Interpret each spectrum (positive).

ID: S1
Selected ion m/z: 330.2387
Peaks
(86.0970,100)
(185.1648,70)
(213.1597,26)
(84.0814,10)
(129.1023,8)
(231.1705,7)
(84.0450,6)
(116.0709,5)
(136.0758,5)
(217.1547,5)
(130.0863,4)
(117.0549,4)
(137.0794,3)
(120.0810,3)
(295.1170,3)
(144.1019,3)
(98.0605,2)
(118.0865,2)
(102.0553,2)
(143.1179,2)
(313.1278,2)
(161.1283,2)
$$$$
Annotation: [M+H]+ of C16H31N3O4; a weak lead is Ile-Val-Val, CCC(C)C(N)C(=O)NC(C(=O)NC(C(=O)O)C(C)C)C(C)C or something close to it. Class: Polypeptides. (p = 0.52). RT 3.6 min.
Peak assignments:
- 84.0450: C4H6NO+
- 84.0814: C5H10N+
- 86.0970: C5H12N+
- 116.0709: C5H10NO2+
- 129.1023: C6H13N2O+
- 136.0758: C8H10NO+ (loss of C8H22N2O3)
- 185.1648: C10H21N2O+ (loss of C6H11NO3)
- 213.1597: C11H21N2O2+ (loss of C5H11NO2)
- 217.1547: C10H21N2O3+ (loss of C6H11NO)
- 231.1705: C11H23N2O3+ (loss of C5H9NO)
Ranked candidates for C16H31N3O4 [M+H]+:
- 0.22 Ile-Val-Val, CCC(C)C(N)C(=O)NC(C(=O)NC(C(=O)O)C(C)C)C(C)C
- 0.19 Leu-Val-Val, CC(C)CC(N)C(=O)NC(C(=O)NC(C(=O)O)C(C)C)C(C)C
- 0.03 Val-Leu-Val, CC(C)CC(NC(=O)C(N)C(C)C)C(=O)NC(C(=O)O)C(C)C
- 0.56 not listed

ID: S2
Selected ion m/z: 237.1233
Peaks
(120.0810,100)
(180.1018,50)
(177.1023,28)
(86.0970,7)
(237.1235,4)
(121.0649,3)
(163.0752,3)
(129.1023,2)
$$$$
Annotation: Likely methyl (2S)-2-[(2-aminoacetyl)amino]-3-phenylpropanoate, COC(=O)C(Cc1ccccc1)NC(=O)CN or a close isomer (C12H16N2O3, [M+H]+). Class: Carboxylic acids and derivatives. (p = 0.75). RT 3.6 min.
Peak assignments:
- 86.0970: C5H12N+ (loss of C7H5NO3)
- 120.0810: C8H10N+ (loss of C4H7NO3)
- 177.1023: C10H13N2O+ (loss of C2H4O2)
- 180.1018: C10H14NO2+ (loss of C2H3NO)
- 237.1235: precursor
Ranked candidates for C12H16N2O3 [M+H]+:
- 0.75 methyl (2S)-2-[(2-aminoacetyl)amino]-3-phenylpropanoate, COC(=O)C(Cc1ccccc1)NC(=O)CN
- 0.25 not listed

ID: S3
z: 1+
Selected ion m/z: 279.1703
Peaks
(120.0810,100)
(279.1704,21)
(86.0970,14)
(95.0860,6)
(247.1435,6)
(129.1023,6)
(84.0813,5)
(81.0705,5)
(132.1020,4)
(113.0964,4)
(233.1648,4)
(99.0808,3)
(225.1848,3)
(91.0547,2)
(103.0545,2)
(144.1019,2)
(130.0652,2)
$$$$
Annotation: [M+H]+ of C15H22N2O3; a weak lead is H-Phe-Leu-OH, CC(C)CC(NC(=O)C(N)Cc1ccccc1)C(=O)O or something close to it. Class: Carboxylic acids and derivatives. (p = 0.51). RT 3.7 min.
Peak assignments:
- 81.0705: C6H9+ (loss of C9H14N2O3)
- 84.0813: C5H10N+ (loss of C10H13NO3)
- 86.0970: C5H12N+ (loss of C10H11NO3)
- 95.0860: C7H11+ (loss of C8H12N2O3)
- 113.0964: C7H13O+ (loss of C8H10N2O2)
- 120.0810: C8H10N+ (loss of C7H13NO3)
- 129.1023: C6H13N2O+ (loss of C9H10O2)
- 132.1020: C6H14NO2+ (loss of C9H9NO)
- 247.1435: C14H19N2O2+ (loss of CH4O)
- 279.1704: precursor

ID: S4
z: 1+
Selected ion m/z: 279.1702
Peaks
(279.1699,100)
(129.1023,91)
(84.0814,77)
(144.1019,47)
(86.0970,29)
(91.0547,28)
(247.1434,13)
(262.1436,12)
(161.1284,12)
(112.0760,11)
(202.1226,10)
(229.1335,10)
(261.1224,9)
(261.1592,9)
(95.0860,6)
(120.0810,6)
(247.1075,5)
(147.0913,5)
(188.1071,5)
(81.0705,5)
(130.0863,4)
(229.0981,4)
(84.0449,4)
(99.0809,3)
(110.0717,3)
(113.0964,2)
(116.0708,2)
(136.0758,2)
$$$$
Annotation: Likely formula C15H22N2O3 ([M+H]+, ion C15H23N2O3+). Class: Carboxylic acids and derivatives. (p = 0.86). RT 3.6 min.
Peak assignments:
- 81.0705: C6H9+ (loss of C9H14N2O3)
- 84.0814: C5H10N+ (loss of C10H13NO3)
- 86.0970: C5H12N+ (loss of C10H11NO3)
- 91.0547: C7H7+ (loss of C8H16N2O3)
- 95.0860: C7H11+ (loss of C8H12N2O3)
- 112.0760: C6H10NO+ (loss of C9H13NO2)
- 120.0810: C8H10N+ (loss of C7H13NO3)
- 129.1023: C6H13N2O+ (loss of C9H10O2)
- 130.0863: C6H12NO2+ (loss of C9H11NO)
- 144.1019: C7H14NO2+ (loss of C8H9NO)
- 147.0913: C9H11N2+ (loss of C6H12O3)
- 161.1284: C7H17N2O2+ (loss of C8H6O)
- 188.1071: C12H14NO+ (loss of C3H9NO2)
- 202.1226: C13H16NO+ (loss of C2H7NO2)
- 229.1335: C14H17N2O+ (loss of CH6O2)
- 247.1434: C14H19N2O2+ (loss of CH4O)
- 261.1592: C15H21N2O2+ (loss of H2O)
- 262.1436: C15H20NO3+ (loss of NH3)
- 279.1699: precursor

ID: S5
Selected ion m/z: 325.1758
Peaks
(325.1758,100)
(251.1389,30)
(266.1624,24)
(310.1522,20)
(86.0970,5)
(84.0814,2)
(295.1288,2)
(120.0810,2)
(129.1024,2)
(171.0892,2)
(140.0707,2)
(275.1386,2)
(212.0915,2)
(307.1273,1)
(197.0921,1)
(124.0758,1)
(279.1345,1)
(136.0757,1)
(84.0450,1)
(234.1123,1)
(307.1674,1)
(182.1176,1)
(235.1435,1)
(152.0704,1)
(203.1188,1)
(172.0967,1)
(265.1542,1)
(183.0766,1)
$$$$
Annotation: Likely formula C16H24N2O5 ([M+H]+, ion C16H25N2O5+). A better scan would help confirm this. (p = 0.73). RT 3.4 min.
Peak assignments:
- 84.0450: C4H6NO+
- 84.0814: C5H10N+
- 86.0970: C5H12N+
- 120.0810: C8H10N+
- 124.0758: C7H10NO+
- 129.1024: C6H13N2O+ (loss of C10H12O4)
- 136.0757: C8H10NO+ (loss of C8H15NO4)
- 140.0707: C7H10NO2+ (loss of C9H15NO3)
- 197.0921: C9H13N2O3+ (loss of C7H12O2)
- 212.0915: C10H14NO4+ (loss of C6H11NO)
- 251.1389: C13H19N2O3+ (loss of C3H6O2)
- 266.1624: C14H22N2O3+•
- 275.1386: C15H19N2O3+ (loss of CH6O2)
- 279.1345: C14H19N2O4+ (loss of C2H6O)
- 295.1288: C14H19N2O5+ (loss of C2H6)
- 310.1522: C15H22N2O5+•
- 325.1758: precursor
Ranked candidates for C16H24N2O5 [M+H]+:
- 0.11 COC1=C(NC2=CCCCC2)CC(O)(CO)CC1=NCC(=O)O (in silico)
- 0.89 not listed

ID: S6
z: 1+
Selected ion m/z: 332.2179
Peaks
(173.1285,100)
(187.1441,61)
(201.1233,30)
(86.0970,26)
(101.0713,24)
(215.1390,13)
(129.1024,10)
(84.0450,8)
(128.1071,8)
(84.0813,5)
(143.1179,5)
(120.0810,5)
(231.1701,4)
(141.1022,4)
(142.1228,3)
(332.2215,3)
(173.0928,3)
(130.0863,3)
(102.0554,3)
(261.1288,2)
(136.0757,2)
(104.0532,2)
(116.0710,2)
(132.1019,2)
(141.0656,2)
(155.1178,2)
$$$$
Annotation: Likely formula C15H29N3O5 ([M+H]+, ion C15H30N3O5+). (p = 0.95). RT 3.2 min.
Peak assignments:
- 84.0450: C4H6NO+
- 84.0813: C5H10N+
- 86.0970: C5H12N+
- 101.0713: C4H9N2O+
- 120.0810: C8H10N+
- 128.1071: C7H14NO+
- 129.1024: C6H13N2O+
- 143.1179: C7H15N2O+ (loss of C8H15NO4)
- 173.1285: C8H17N2O2+ (loss of C7H13NO3)
- 187.1441: C9H19N2O2+ (loss of C6H11NO3)
- 201.1233: C9H17N2O3+ (loss of C6H13NO2)
- 215.1390: C10H19N2O3+ (loss of C5H11NO2)
- 231.1701: C11H23N2O3+ (loss of C4H7NO2)
- 332.2215: precursor
Ranked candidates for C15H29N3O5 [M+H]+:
- 0.20 Thr-Val-Leu, CC(C)CC(NC(=O)C(NC(=O)C(N)C(C)O)C(C)C)C(=O)O
- 0.14 Thr-Val-Ile, CCC(C)C(NC(=O)C(NC(=O)C(N)C(C)O)C(C)C)C(=O)O
- 0.66 not listed

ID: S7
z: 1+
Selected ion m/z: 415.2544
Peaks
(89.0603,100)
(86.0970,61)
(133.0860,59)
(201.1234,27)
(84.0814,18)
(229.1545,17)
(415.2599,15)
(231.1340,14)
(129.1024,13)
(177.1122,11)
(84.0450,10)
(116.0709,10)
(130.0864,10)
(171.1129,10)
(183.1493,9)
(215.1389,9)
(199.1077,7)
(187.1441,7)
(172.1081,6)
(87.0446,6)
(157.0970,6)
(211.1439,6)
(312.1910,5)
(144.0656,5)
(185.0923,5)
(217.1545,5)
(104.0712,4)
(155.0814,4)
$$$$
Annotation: Fragments with one fitting formula: 172.1081 C7H14N3O2+, 171.1129 C8H15N2O2+, 157.0970 C7H13N2O2+, 130.0864 C6H12NO2+, 129.1024 C6H13N2O+, 116.0709 C5H10NO2+. No confident formula. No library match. RT 3.6 min.

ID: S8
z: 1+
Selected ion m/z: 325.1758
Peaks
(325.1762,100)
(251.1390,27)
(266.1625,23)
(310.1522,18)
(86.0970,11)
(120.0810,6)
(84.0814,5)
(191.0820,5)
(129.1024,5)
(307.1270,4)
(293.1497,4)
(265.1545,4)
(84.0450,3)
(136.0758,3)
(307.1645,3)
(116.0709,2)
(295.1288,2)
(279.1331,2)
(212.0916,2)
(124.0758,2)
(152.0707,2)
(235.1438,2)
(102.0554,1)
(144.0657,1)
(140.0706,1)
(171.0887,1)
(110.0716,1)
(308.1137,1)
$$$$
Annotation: Likely formula C16H24N2O5 ([M+H]+, ion C16H25N2O5+). A better scan would help confirm this. (p = 0.73). RT 3.6 min.
Peak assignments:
- 84.0450: C4H6NO+
- 84.0814: C5H10N+
- 86.0970: C5H12N+
- 102.0554: C4H8NO2+
- 116.0709: C5H10NO2+
- 120.0810: C8H10N+
- 124.0758: C7H10NO+
- 129.1024: C6H13N2O+ (loss of C10H12O4)
- 136.0758: C8H10NO+ (loss of C8H15NO4)
- 140.0706: C7H10NO2+ (loss of C9H15NO3)
- 144.0657: C6H10NO3+ (loss of C10H15NO2)
- 152.0707: C8H10NO2+ (loss of C8H15NO3)
- 191.0820: C10H11N2O2+ (loss of C6H14O3)
- 212.0916: C10H14NO4+ (loss of C6H11NO)
- 235.1438: C13H19N2O2+ (loss of C3H6O3)
- 251.1390: C13H19N2O3+ (loss of C3H6O2)
- 265.1545: C14H21N2O3+ (loss of C2H4O2)
- 266.1625: C14H22N2O3+•
- 279.1331: C14H19N2O4+ (loss of C2H6O)
- 293.1497: C15H21N2O4+ (loss of CH4O)
- 295.1288: C14H19N2O5+ (loss of C2H6)
- 310.1522: C15H22N2O5+•
- 325.1762: precursor
Ranked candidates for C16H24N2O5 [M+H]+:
- 0.11 COC1=C(NC2=CCCCC2)CC(O)(CO)CC1=NCC(=O)O (in silico)
- 0.89 not listed

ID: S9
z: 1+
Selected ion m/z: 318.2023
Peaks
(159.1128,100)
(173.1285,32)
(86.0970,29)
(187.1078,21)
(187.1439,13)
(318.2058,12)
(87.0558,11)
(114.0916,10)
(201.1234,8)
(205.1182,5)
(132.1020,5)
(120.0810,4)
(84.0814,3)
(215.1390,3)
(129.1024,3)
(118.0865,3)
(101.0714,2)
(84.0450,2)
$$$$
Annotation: [M+H]+ of C14H27N3O5; a weak lead is Ser-Val-Leu, CC(C)CC(NC(=O)C(NC(=O)C(N)CO)C(C)C)C(=O)O or something close to it. Class: Carboxylic acids and derivatives. (p = 0.51). RT 3.3 min.
Peak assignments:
- 86.0970: C5H12N+
- 87.0558: C3H7N2O+
- 114.0916: C6H12NO+
- 120.0810: C8H10N+ (loss of C6H18N2O5)
- 132.1020: C6H14NO2+ (loss of C8H14N2O3)
- 159.1128: C7H15N2O2+ (loss of C7H13NO3)
- 173.1285: C8H17N2O2+ (loss of C6H11NO3)
- 187.1078: C8H15N2O3+ (loss of C6H13NO2)
- 187.1439: C9H19N2O2+ (loss of C5H9NO3)
- 201.1234: C9H17N2O3+ (loss of C5H11NO2)
- 205.1182: C8H17N2O4+ (loss of C6H11NO)
- 318.2058: precursor
Ranked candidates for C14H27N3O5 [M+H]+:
- 0.20 Ser-Val-Ile, CCC(C)C(NC(=O)C(NC(=O)C(N)CO)C(C)C)C(=O)O
- 0.15 Ser-Val-Leu, CC(C)CC(NC(=O)C(NC(=O)C(N)CO)C(C)C)C(=O)O
- 0.07 Ser-Leu-Val, CC(C)CC(NC(=O)C(N)CO)C(=O)NC(C(=O)O)C(C)C
- 0.58 not listed

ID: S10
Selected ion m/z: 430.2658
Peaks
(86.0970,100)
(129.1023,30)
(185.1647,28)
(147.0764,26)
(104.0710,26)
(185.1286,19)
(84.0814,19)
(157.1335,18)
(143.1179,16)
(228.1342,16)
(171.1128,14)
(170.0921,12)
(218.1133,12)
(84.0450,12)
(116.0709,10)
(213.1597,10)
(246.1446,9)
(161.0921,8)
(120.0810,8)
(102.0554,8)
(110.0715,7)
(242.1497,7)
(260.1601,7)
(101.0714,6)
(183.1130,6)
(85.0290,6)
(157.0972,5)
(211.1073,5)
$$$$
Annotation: Likely formula C19H35N5O6 ([M+H]+, ion C19H36N5O6+). (p = 0.80). RT 3.2 min.
Peak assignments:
- 84.0450: C4H6NO+
- 84.0814: C5H10N+
- 85.0290: C4H5O2+
- 86.0970: C5H12N+
- 101.0714: C4H9N2O+
- 102.0554: C4H8NO2+
- 104.0710: C4H10NO2+
- 110.0715: C5H8N3+
- 116.0709: C5H10NO2+
- 120.0810: C8H10N+
- 129.1023: C6H13N2O+
- 143.1179: C7H15N2O+
- 147.0764: C5H11N2O3+
- 157.0972: C7H13N2O2+
- 157.1335: C8H17N2O+
- 161.0921: C6H13N2O3+
- 170.0921: C7H12N3O2+
- 171.1128: C8H15N2O2+
- 183.1130: C9H15N2O2+
- 185.1286: C9H17N2O2+
- 185.1647: C10H21N2O+
- 211.1073: C10H15N2O3+
- 213.1597: C11H21N2O2+
- 218.1133: C8H16N3O4+
- 228.1342: C10H18N3O3+
- 242.1497: C11H20N3O3+ (loss of C8H16N2O3)
- 246.1446: C10H20N3O4+ (loss of C9H16N2O2)
- 260.1601: C11H22N3O4+ (loss of C8H14N2O2)

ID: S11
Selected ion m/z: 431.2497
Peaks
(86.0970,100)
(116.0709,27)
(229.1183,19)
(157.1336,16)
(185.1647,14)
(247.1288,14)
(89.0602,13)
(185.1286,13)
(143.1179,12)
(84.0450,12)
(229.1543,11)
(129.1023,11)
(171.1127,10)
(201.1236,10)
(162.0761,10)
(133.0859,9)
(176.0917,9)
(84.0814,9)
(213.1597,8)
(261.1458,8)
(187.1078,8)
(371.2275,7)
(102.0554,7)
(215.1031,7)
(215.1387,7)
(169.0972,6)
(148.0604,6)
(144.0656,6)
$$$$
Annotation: Likely formula C19H34N4O7 ([M+H]+, ion C19H35N4O7+). (p = 0.84). RT 3.7 min.
Peak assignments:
- 84.0450: C4H6NO+
- 84.0814: C5H10N+
- 86.0970: C5H12N+
- 89.0602: C4H9O2+
- 102.0554: C4H8NO2+
- 116.0709: C5H10NO2+
- 129.1023: C6H13N2O+
- 143.1179: C7H15N2O+
- 144.0656: C6H10NO3+
- 148.0604: C5H10NO4+
- 157.1336: C8H17N2O+
- 162.0761: C6H12NO4+
- 169.0972: C8H13N2O2+
- 171.1127: C8H15N2O2+
- 176.0917: C7H14NO4+
- 185.1286: C9H17N2O2+
- 185.1647: C10H21N2O+
- 187.1078: C8H15N2O3+
- 201.1236: C9H17N2O3+
- 213.1597: C11H21N2O2+
- 215.1031: C9H15N2O4+
- 215.1387: C10H19N2O3+
- 229.1183: C10H17N2O4+
- 229.1543: C11H21N2O3+
- 247.1288: C10H19N2O5+ (loss of C9H16N2O2)

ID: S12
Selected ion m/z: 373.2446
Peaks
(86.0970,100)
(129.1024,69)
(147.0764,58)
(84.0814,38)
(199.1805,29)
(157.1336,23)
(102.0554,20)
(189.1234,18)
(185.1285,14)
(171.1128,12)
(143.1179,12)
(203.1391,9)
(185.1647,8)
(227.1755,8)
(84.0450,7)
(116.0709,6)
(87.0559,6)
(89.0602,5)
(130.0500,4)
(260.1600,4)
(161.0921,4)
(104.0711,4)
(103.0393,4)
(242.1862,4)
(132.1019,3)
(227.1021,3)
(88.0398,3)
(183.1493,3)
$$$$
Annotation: Likely formula C17H32N4O5 ([M+H]+, ion C17H33N4O5+). (p = 0.87). RT 3.4 min.
Peak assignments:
- 84.0450: C4H6NO+
- 84.0814: C5H10N+
- 86.0970: C5H12N+
- 87.0559: C3H7N2O+
- 102.0554: C4H8NO2+
- 116.0709: C5H10NO2+
- 129.1024: C6H13N2O+
- 130.0500: C5H8NO3+
- 143.1179: C7H15N2O+
- 147.0764: C5H11N2O3+
- 157.1336: C8H17N2O+
- 171.1128: C8H15N2O2+
- 185.1285: C9H17N2O2+ (loss of C8H16N2O3)
- 185.1647: C10H21N2O+ (loss of C7H12N2O4)
- 189.1234: C8H17N2O3+ (loss of C9H16N2O2)
- 199.1805: C11H23N2O+ (loss of C6H10N2O4)
- 203.1391: C9H19N2O3+ (loss of C8H14N2O2)
- 227.1755: C12H23N2O2+ (loss of C5H10N2O3)
- 260.1600: C11H22N3O4+ (loss of C6H11NO)

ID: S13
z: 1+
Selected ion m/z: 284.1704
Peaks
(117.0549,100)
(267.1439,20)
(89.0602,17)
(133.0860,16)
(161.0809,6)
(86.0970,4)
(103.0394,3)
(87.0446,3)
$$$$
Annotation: Tentatively COC(=O)COCCOCCOCCOCCO (C11H22O7, [M+NH4]+). Class: Carboxylic acids and derivatives. (p = 0.69). RT 3.3 min.
Peak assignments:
- 89.0602: C4H9O2+ (loss of C7H17NO5)
- 117.0549: C5H9O3+ (loss of C6H17NO4)
- 267.1439: C11H23O7+ (loss of NH3)
Ranked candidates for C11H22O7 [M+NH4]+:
- 0.69 COC(=O)COCCOCCOCCOCCO
- 0.31 not listed

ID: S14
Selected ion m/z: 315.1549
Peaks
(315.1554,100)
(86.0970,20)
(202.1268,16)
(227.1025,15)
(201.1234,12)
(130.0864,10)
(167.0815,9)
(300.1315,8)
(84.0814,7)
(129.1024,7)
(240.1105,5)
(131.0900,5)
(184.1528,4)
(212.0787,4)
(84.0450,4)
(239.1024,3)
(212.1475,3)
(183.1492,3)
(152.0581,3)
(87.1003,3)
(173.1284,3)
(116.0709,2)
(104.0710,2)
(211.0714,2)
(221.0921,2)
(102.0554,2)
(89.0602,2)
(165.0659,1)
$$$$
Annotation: Tentative composition C14H23N2O6+. The call may need more than this one scan. (p = 0.60). RT 3.4 min.
Peak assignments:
- 84.0450: C4H6NO+
- 84.0814: C5H10N+
- 86.0970: C5H12N+
- 89.0602: C4H9O2+
- 102.0554: C4H8NO2+
- 104.0710: C4H10NO2+
- 116.0709: C5H10NO2+ (loss of C9H13NO4)
- 129.1024: C6H13N2O+ (loss of C8H10O5)
- 130.0864: C6H12NO2+ (loss of C8H11NO4)
- 152.0581: C7H8N2O2+•
- 165.0659: C8H9N2O2+ (loss of C6H14O4)
- 167.0815: C8H11N2O2+ (loss of C6H12O4)
- 173.1284: C8H17N2O2+ (loss of C6H6O4)
- 183.1492: C10H19N2O+ (loss of C4H4O5)
- 201.1234: C9H17N2O3+ (loss of C5H6O3)
- 211.0714: C9H11N2O4+ (loss of C5H12O2)
- 212.0787: C9H12N2O4+•
- 221.0921: C11H13N2O3+ (loss of C3H10O3)
- 227.1025: C10H15N2O4+ (loss of C4H8O2)
- 239.1024: C11H15N2O4+ (loss of C3H8O2)
- 240.1105: C11H16N2O4+•
- 300.1315: C13H20N2O6+•
- 315.1554: precursor
Ranked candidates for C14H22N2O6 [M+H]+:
- 0.11 CC(C)C(NC(=O)C1CCCN1C(=O)CCC(=O)O)C(=O)O (in silico)
- 0.89 not listed

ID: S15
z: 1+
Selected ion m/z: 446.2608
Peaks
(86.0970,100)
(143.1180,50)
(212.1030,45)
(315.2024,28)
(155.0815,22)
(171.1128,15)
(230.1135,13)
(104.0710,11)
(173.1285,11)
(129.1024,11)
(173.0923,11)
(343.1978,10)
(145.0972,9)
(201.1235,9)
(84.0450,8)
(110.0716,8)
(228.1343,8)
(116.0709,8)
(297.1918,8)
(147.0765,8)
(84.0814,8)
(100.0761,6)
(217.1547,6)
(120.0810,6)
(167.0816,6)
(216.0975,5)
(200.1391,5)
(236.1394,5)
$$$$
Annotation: Tentative composition C19H36N5O7+. The call may need more than this one scan. (p = 0.57). RT 3.4 min.
Peak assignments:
- 84.0450: C4H6NO+
- 84.0814: C5H10N+
- 86.0970: C5H12N+
- 100.0761: C5H10NO+
- 104.0710: C4H10NO2+
- 110.0716: C5H8N3+
- 116.0709: C5H10NO2+
- 120.0810: C8H10N+
- 129.1024: C6H13N2O+
- 143.1180: C7H15N2O+
- 147.0765: C5H11N2O3+
- 155.0815: C7H11N2O2+
- 167.0816: C8H11N2O2+
- 171.1128: C8H15N2O2+
- 173.0923: C7H13N2O3+
- 173.1285: C8H17N2O2+
- 200.1391: C9H18N3O2+
- 201.1235: C9H17N2O3+
- 212.1030: C9H14N3O3+
- 216.0975: C8H14N3O4+
- 217.1547: C10H21N2O3+
- 228.1343: C10H18N3O3+
- 230.1135: C9H16N3O4+
- 236.1394: C12H18N3O2+
- 315.2024: C14H27N4O4+ (loss of C5H9NO3)
- 343.1978: C15H27N4O5+ (loss of C4H9NO2)

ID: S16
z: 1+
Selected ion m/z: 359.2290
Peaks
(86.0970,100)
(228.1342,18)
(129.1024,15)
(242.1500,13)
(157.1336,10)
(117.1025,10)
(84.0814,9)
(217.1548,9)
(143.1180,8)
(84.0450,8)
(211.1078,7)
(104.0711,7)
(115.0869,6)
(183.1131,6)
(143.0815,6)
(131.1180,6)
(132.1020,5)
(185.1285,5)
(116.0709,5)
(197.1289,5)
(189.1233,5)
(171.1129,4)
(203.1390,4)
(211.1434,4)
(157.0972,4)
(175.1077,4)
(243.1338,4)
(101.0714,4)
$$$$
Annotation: Likely formula C16H30N4O5 ([M+H]+, ion C16H31N4O5+). (p = 0.87). RT 3.4 min.
Peak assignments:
- 84.0450: C4H6NO+
- 84.0814: C5H10N+
- 86.0970: C5H12N+
- 104.0711: C4H10NO2+
- 115.0869: C5H11N2O+
- 116.0709: C5H10NO2+
- 117.1025: C5H13N2O+
- 129.1024: C6H13N2O+
- 131.1180: C6H15N2O+
- 132.1020: C6H14NO2+
- 143.0815: C6H11N2O2+
- 143.1180: C7H15N2O+
- 157.1336: C8H17N2O+
- 171.1129: C8H15N2O2+ (loss of C8H16N2O3)
- 183.1131: C9H15N2O2+ (loss of C7H16N2O3)
- 185.1285: C9H17N2O2+ (loss of C7H14N2O3)
- 189.1233: C8H17N2O3+ (loss of C8H14N2O2)
- 197.1289: C10H17N2O2+ (loss of C6H14N2O3)
- 203.1390: C9H19N2O3+ (loss of C7H12N2O2)
- 211.1078: C10H15N2O3+ (loss of C6H16N2O2)
- 211.1434: C11H19N2O2+ (loss of C5H12N2O3)
- 217.1548: C10H21N2O3+ (loss of C6H10N2O2)
- 228.1342: C10H18N3O3+ (loss of C6H13NO2)
- 242.1500: C11H20N3O3+ (loss of C5H11NO2)

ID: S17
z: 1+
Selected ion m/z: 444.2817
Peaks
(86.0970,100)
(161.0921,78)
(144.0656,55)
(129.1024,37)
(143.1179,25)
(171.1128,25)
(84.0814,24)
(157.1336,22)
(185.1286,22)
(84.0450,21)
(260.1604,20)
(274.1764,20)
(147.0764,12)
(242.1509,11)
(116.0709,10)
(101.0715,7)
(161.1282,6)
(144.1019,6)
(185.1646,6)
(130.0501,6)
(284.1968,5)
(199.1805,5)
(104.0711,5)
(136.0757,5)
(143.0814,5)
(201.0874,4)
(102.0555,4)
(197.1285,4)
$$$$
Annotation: Tentative composition C20H38N5O6+. (p = 0.65). RT 3.6 min.
Peak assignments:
- 84.0450: C4H6NO+
- 84.0814: C5H10N+
- 86.0970: C5H12N+
- 101.0715: C4H9N2O+
- 104.0711: C4H10NO2+
- 116.0709: C5H10NO2+
- 129.1024: C6H13N2O+
- 130.0501: C5H8NO3+
- 136.0757: C8H10NO+
- 143.0814: C6H11N2O2+
- 143.1179: C7H15N2O+
- 144.0656: C6H10NO3+
- 144.1019: C7H14NO2+
- 147.0764: C5H11N2O3+
- 157.1336: C8H17N2O+
- 161.0921: C6H13N2O3+
- 161.1282: C7H17N2O2+
- 171.1128: C8H15N2O2+
- 185.1286: C9H17N2O2+
- 185.1646: C10H21N2O+
- 199.1805: C11H23N2O+
- 201.0874: C8H13N2O4+
- 242.1509: C11H20N3O3+
- 260.1604: C11H22N3O4+ (loss of C9H16N2O2)
- 274.1764: C12H24N3O4+ (loss of C8H14N2O2)
- 284.1968: C14H26N3O3+ (loss of C6H12N2O3)

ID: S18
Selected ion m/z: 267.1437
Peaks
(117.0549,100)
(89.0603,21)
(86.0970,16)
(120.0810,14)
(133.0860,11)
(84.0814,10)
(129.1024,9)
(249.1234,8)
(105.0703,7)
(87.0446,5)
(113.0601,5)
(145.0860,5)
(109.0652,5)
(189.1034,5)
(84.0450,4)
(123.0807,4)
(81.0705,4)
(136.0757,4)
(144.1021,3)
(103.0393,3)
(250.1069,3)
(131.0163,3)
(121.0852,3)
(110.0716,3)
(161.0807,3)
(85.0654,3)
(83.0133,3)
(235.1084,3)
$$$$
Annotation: Fragments with one fitting formula: 129.1024 C6H13N2O+, 120.0810 C8H10N+, 117.0549 C5H9O3+, 113.0601 C6H9O2+, 105.0703 C8H9+. No confident formula. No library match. RT 3.2 min.

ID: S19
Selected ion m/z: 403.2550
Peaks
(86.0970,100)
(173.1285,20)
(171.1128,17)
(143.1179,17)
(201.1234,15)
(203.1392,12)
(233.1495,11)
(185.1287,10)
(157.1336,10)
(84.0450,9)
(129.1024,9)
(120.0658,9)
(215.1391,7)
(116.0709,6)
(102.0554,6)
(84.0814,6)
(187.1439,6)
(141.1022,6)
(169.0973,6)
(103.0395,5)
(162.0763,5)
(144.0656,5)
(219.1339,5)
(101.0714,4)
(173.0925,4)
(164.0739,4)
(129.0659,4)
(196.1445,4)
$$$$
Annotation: Tentative composition C18H35N4O6+. (p = 0.60). RT 3.5 min.
Peak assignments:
- 84.0450: C4H6NO+
- 84.0814: C5H10N+
- 86.0970: C5H12N+
- 101.0714: C4H9N2O+
- 102.0554: C4H8NO2+
- 103.0395: C4H7O3+
- 116.0709: C5H10NO2+
- 120.0658: C4H10NO3+
- 129.1024: C6H13N2O+
- 141.1022: C7H13N2O+
- 143.1179: C7H15N2O+
- 144.0656: C6H10NO3+
- 157.1336: C8H17N2O+
- 162.0763: C6H12NO4+
- 169.0973: C8H13N2O2+
- 171.1128: C8H15N2O2+
- 173.0925: C7H13N2O3+
- 173.1285: C8H17N2O2+
- 185.1287: C9H17N2O2+
- 187.1439: C9H19N2O2+
- 201.1234: C9H17N2O3+
- 203.1392: C9H19N2O3+
- 215.1391: C10H19N2O3+ (loss of C8H16N2O3)
- 219.1339: C9H19N2O4+ (loss of C9H16N2O2)
- 233.1495: C10H21N2O4+ (loss of C8H14N2O2)

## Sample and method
Source given for the study: environmental samples
Mass spectrometer: Q Exactive
Material: seawater dissolved organic matter
Method: IODA acquisition, positive mode
Title: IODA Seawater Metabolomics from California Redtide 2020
